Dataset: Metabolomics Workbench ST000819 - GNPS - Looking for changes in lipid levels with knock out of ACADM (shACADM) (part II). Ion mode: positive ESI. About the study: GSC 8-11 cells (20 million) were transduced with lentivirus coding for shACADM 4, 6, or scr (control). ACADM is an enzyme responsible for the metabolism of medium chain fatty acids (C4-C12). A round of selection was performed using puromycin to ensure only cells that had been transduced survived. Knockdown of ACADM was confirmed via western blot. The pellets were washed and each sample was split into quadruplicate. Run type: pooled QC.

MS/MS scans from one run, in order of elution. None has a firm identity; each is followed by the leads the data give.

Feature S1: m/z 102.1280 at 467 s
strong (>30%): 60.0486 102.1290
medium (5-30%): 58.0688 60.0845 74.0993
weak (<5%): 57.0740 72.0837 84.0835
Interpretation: Best ion formula, uncertain: C6H16N+. Some main peaks are unassigned, so the spectrum may be mixed.

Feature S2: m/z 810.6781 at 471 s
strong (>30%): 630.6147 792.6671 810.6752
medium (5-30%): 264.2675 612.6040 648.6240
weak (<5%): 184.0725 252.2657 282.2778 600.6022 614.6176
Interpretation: Precursor loses H2O to 792.6671, C6H12O6 to 630.6147. A weak lead: HexCer 42:2;O2, C48H91NO8, [M+H]+. (p = 0.55)

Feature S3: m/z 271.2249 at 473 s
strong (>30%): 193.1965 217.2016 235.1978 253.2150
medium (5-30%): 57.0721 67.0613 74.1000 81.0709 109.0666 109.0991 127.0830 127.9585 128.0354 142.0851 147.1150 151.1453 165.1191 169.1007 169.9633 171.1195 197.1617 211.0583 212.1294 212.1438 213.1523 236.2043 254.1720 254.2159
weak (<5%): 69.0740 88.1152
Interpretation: Precursor loses H2O to 253.2150. The ion is C16H31O3+.
